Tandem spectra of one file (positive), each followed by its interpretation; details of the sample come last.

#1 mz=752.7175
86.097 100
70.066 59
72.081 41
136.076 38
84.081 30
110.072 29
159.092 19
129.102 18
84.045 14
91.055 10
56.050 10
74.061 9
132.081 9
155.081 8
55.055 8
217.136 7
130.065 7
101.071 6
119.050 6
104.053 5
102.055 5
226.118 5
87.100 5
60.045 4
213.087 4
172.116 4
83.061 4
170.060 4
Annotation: By mass alone: 110.072 C5H8N3+, 102.055 C4H8NO2+, 101.071 C4H9N2O+, 91.055 C7H7+, 86.097 C5H12N+, 84.081 C5H10N+, 84.045 C4H6NO+, 74.061 C3H8NO+, 72.081 C4H10N+, 70.066 C4H8N+, 56.050 C3H6N+, 55.055 C4H7+. Possible markers: 110.072 (histidine immonium), 86.097 (leucine or isoleucine immonium), 84.081 (lysine or pipecolate immonium). Elutes at 149 s.

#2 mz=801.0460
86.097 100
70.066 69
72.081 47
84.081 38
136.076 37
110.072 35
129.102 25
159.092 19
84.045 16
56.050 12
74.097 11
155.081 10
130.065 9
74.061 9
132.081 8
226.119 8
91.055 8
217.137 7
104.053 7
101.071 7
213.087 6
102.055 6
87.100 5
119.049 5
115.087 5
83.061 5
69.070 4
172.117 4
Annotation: By mass alone: 110.072 C5H8N3+, 102.055 C4H8NO2+, 101.071 C4H9N2O+, 91.055 C7H7+, 86.097 C5H12N+, 84.081 C5H10N+, 84.045 C4H6NO+, 74.097 C4H12N+, 74.061 C3H8NO+, 72.081 C4H10N+, 70.066 C4H8N+, 56.050 C3H6N+. Possible markers: 110.072 (histidine immonium), 86.097 (leucine or isoleucine immonium), 84.081 (lysine or pipecolate immonium). Elutes at 151 s.

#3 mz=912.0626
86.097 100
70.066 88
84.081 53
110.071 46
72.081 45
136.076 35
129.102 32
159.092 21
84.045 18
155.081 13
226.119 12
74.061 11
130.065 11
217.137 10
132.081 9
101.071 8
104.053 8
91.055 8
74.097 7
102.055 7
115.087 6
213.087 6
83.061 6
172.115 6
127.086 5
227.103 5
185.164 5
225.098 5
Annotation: By mass alone: 115.087 C5H11N2O+, 110.071 C5H8N3+, 102.055 C4H8NO2+, 101.071 C4H9N2O+, 91.055 C7H7+, 86.097 C5H12N+, 84.081 C5H10N+, 84.045 C4H6NO+, 83.061 C4H7N2+, 74.097 C4H12N+, 74.061 C3H8NO+, 72.081 C4H10N+, 70.066 C4H8N+. Possible markers: 110.071 (histidine immonium), 86.097 (leucine or isoleucine immonium), 84.081 (lysine or pipecolate immonium). Elutes at 153 s.

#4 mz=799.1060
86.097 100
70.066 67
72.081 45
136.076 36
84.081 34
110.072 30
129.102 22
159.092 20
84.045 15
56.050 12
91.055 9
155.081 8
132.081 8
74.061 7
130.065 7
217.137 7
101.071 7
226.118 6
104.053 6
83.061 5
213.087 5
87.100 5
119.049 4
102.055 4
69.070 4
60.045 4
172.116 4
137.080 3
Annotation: By mass alone: 110.072 C5H8N3+, 101.071 C4H9N2O+, 91.055 C7H7+, 86.097 C5H12N+, 84.081 C5H10N+, 84.045 C4H6NO+, 83.061 C4H7N2+, 74.061 C3H8NO+, 72.081 C4H10N+, 70.066 C4H8N+, 56.050 C3H6N+. Possible markers: 110.072 (histidine immonium), 86.097 (leucine or isoleucine immonium), 84.081 (lysine or pipecolate immonium). Elutes at 155 s.

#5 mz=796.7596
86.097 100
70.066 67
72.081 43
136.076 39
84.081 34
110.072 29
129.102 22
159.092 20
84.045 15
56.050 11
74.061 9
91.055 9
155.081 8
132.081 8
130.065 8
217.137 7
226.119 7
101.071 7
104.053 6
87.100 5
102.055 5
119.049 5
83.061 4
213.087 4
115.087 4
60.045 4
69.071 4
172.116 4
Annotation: By mass alone: 110.072 C5H8N3+, 102.055 C4H8NO2+, 101.071 C4H9N2O+, 91.055 C7H7+, 86.097 C5H12N+, 84.081 C5H10N+, 84.045 C4H6NO+, 74.061 C3H8NO+, 72.081 C4H10N+, 70.066 C4H8N+, 56.050 C3H6N+. Possible markers: 110.072 (histidine immonium), 86.097 (leucine or isoleucine immonium), 84.081 (lysine or pipecolate immonium). Elutes at 157 s.

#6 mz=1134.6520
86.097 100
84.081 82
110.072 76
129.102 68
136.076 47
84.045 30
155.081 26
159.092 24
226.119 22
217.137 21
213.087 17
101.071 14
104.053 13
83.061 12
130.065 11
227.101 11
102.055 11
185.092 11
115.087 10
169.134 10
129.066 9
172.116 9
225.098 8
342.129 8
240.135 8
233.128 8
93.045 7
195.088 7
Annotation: By mass alone: 169.134 C9H17N2O+, 129.066 C5H9N2O2+, 115.087 C5H11N2O+, 110.072 C5H8N3+, 102.055 C4H8NO2+, 101.071 C4H9N2O+, 93.045 C5H5N2+, 86.097 C5H12N+, 84.081 C5H10N+, 84.045 C4H6NO+, 83.061 C4H7N2+. Possible markers: 110.072 (histidine immonium), 86.097 (leucine or isoleucine immonium), 84.081 (lysine or pipecolate immonium). Elutes at 162 s.

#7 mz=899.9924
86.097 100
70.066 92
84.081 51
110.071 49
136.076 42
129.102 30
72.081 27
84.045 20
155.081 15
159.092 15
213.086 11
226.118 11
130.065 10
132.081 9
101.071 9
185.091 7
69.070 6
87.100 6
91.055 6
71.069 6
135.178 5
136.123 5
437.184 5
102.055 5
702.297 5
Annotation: By mass alone: 110.071 C5H8N3+, 102.055 C4H8NO2+, 101.071 C4H9N2O+, 91.055 C7H7+, 86.097 C5H12N+, 84.081 C5H10N+, 84.045 C4H6NO+, 72.081 C4H10N+, 70.066 C4H8N+, 69.070 C5H9+. Possible markers: 110.071 (histidine immonium), 86.097 (leucine or isoleucine immonium), 84.081 (lysine or pipecolate immonium). Elutes at 163 s.

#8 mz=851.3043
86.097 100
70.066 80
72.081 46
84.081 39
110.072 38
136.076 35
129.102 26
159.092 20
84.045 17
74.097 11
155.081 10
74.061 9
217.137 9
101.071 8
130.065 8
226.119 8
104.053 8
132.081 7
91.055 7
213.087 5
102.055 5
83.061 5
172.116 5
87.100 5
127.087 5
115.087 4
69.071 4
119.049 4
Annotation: By mass alone: 110.072 C5H8N3+, 102.055 C4H8NO2+, 101.071 C4H9N2O+, 91.055 C7H7+, 86.097 C5H12N+, 84.081 C5H10N+, 84.045 C4H6NO+, 83.061 C4H7N2+, 74.097 C4H12N+, 74.061 C3H8NO+, 72.081 C4H10N+, 70.066 C4H8N+. Possible markers: 110.072 (histidine immonium), 86.097 (leucine or isoleucine immonium), 84.081 (lysine or pipecolate immonium). Elutes at 163 s.

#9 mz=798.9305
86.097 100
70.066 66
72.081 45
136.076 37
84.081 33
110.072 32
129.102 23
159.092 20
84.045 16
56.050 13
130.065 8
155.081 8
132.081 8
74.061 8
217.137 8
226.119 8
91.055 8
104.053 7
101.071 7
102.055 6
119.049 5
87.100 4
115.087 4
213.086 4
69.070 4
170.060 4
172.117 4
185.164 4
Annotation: By mass alone: 110.072 C5H8N3+, 102.055 C4H8NO2+, 101.071 C4H9N2O+, 91.055 C7H7+, 86.097 C5H12N+, 84.081 C5H10N+, 84.045 C4H6NO+, 74.061 C3H8NO+, 72.081 C4H10N+, 70.066 C4H8N+, 56.050 C3H6N+. Possible markers: 110.072 (histidine immonium), 86.097 (leucine or isoleucine immonium), 84.081 (lysine or pipecolate immonium). Elutes at 164 s.

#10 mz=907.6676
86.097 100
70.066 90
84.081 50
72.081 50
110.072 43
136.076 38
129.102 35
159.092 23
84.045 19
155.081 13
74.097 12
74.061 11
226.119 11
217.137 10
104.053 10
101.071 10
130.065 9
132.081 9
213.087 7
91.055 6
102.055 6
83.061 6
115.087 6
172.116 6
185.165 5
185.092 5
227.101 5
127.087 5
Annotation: By mass alone: 115.087 C5H11N2O+, 110.072 C5H8N3+, 102.055 C4H8NO2+, 101.071 C4H9N2O+, 91.055 C7H7+, 86.097 C5H12N+, 84.081 C5H10N+, 84.045 C4H6NO+, 83.061 C4H7N2+, 74.097 C4H12N+, 74.061 C3H8NO+, 72.081 C4H10N+, 70.066 C4H8N+. Possible markers: 110.072 (histidine immonium), 86.097 (leucine or isoleucine immonium), 84.081 (lysine or pipecolate immonium). Elutes at 164 s.

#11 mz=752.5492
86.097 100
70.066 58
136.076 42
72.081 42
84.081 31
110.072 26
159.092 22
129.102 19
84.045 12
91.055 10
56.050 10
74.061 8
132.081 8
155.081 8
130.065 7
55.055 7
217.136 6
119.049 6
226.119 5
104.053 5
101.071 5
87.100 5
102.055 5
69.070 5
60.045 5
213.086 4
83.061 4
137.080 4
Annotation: By mass alone: 110.072 C5H8N3+, 101.071 C4H9N2O+, 91.055 C7H7+, 86.097 C5H12N+, 84.081 C5H10N+, 84.045 C4H6NO+, 74.061 C3H8NO+, 72.081 C4H10N+, 70.066 C4H8N+, 56.050 C3H6N+, 55.055 C4H7+. Possible markers: 110.072 (histidine immonium), 86.097 (leucine or isoleucine immonium), 84.081 (lysine or pipecolate immonium). Elutes at 164 s.

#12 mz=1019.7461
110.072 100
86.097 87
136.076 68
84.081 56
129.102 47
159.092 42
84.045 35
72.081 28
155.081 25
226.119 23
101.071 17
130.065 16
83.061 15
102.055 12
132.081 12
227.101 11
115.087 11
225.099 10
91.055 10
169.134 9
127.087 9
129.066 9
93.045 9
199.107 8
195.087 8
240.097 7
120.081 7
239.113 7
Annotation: By mass alone: 169.134 C9H17N2O+, 129.066 C5H9N2O2+, 127.087 C6H11N2O+, 120.081 C8H10N+, 115.087 C5H11N2O+, 110.072 C5H8N3+, 102.055 C4H8NO2+, 101.071 C4H9N2O+, 93.045 C5H5N2+, 91.055 C7H7+, 86.097 C5H12N+, 84.081 C5H10N+, 84.045 C4H6NO+, 83.061 C4H7N2+, 72.081 C4H10N+. Possible markers: 110.072 (histidine immonium), 86.097 (leucine or isoleucine immonium), 84.081 (lysine or pipecolate immonium). Elutes at 166 s.

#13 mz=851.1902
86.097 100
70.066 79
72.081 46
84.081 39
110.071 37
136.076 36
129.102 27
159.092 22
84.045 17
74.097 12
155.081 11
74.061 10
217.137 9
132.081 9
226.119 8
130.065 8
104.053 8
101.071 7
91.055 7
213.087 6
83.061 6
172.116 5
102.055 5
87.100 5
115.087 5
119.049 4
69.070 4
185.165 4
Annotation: By mass alone: 110.071 C5H8N3+, 102.055 C4H8NO2+, 101.071 C4H9N2O+, 91.055 C7H7+, 86.097 C5H12N+, 84.081 C5H10N+, 84.045 C4H6NO+, 83.061 C4H7N2+, 74.097 C4H12N+, 74.061 C3H8NO+, 72.081 C4H10N+, 70.066 C4H8N+. Possible markers: 110.071 (histidine immonium), 86.097 (leucine or isoleucine immonium), 84.081 (lysine or pipecolate immonium). Elutes at 166 s.

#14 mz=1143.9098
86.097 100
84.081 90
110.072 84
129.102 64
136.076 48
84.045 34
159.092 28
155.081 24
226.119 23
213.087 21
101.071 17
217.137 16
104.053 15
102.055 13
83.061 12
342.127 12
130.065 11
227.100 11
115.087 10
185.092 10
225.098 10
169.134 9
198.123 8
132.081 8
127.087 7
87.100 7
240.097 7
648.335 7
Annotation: By mass alone: 169.134 C9H17N2O+, 127.087 C6H11N2O+, 115.087 C5H11N2O+, 110.072 C5H8N3+, 102.055 C4H8NO2+, 101.071 C4H9N2O+, 86.097 C5H12N+, 84.081 C5H10N+, 84.045 C4H6NO+, 83.061 C4H7N2+. Possible markers: 110.072 (histidine immonium), 86.097 (leucine or isoleucine immonium), 84.081 (lysine or pipecolate immonium). Elutes at 167 s.

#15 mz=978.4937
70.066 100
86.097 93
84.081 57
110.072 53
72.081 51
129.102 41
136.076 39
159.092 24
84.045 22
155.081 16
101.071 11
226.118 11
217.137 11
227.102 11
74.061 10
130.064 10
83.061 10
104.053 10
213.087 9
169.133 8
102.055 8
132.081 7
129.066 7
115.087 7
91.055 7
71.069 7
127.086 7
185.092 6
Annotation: By mass alone: 129.066 C5H9N2O2+, 115.087 C5H11N2O+, 110.072 C5H8N3+, 102.055 C4H8NO2+, 101.071 C4H9N2O+, 91.055 C7H7+, 86.097 C5H12N+, 84.081 C5H10N+, 84.045 C4H6NO+, 83.061 C4H7N2+, 74.061 C3H8NO+, 72.081 C4H10N+, 70.066 C4H8N+. Possible markers: 110.072 (histidine immonium), 86.097 (leucine or isoleucine immonium), 84.081 (lysine or pipecolate immonium). Elutes at 168 s.

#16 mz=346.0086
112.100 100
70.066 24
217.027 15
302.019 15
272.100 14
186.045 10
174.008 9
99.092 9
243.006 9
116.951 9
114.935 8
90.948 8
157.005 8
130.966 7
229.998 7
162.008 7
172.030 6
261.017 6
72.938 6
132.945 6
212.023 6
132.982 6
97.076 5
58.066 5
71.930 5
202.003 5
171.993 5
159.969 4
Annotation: Precursor loses CO2 to 302.019. By mass alone: 99.092 C5H11N2+, 97.076 C5H9N2+, 70.066 C4H8N+, 58.066 C3H8N+. Possible markers: 70.066 (proline immonium). Elutes at 170 s.

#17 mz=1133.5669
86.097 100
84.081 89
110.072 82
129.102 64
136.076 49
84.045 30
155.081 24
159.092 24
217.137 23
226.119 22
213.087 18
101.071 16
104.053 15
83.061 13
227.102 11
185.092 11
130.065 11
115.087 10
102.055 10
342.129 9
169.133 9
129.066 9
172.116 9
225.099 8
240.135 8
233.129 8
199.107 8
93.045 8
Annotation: By mass alone: 129.066 C5H9N2O2+, 115.087 C5H11N2O+, 110.072 C5H8N3+, 102.055 C4H8NO2+, 101.071 C4H9N2O+, 93.045 C5H5N2+, 86.097 C5H12N+, 84.081 C5H10N+, 84.045 C4H6NO+, 83.061 C4H7N2+. Possible markers: 110.072 (histidine immonium), 86.097 (leucine or isoleucine immonium), 84.081 (lysine or pipecolate immonium). Elutes at 172 s.

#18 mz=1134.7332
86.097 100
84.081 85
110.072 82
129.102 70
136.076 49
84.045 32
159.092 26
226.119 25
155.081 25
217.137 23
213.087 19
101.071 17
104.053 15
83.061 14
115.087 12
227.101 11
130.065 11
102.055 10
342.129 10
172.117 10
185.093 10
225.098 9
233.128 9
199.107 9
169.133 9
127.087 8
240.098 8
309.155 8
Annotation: By mass alone: 127.087 C6H11N2O+, 115.087 C5H11N2O+, 110.072 C5H8N3+, 102.055 C4H8NO2+, 101.071 C4H9N2O+, 86.097 C5H12N+, 84.081 C5H10N+, 84.045 C4H6NO+, 83.061 C4H7N2+. Possible markers: 110.072 (histidine immonium), 86.097 (leucine or isoleucine immonium), 84.081 (lysine or pipecolate immonium). Elutes at 174 s.

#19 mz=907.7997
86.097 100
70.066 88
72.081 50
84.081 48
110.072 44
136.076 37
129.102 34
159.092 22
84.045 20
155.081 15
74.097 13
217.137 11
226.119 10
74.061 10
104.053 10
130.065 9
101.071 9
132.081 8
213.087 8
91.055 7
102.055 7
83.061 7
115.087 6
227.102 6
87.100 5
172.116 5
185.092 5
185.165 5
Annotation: By mass alone: 115.087 C5H11N2O+, 110.072 C5H8N3+, 102.055 C4H8NO2+, 101.071 C4H9N2O+, 91.055 C7H7+, 86.097 C5H12N+, 84.081 C5H10N+, 84.045 C4H6NO+, 83.061 C4H7N2+, 74.097 C4H12N+, 74.061 C3H8NO+, 72.081 C4H10N+, 70.066 C4H8N+. Possible markers: 110.072 (histidine immonium), 86.097 (leucine or isoleucine immonium), 84.081 (lysine or pipecolate immonium). Elutes at 179 s.

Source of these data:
Instrument: Q Exactive HF
Run type: blank
Title: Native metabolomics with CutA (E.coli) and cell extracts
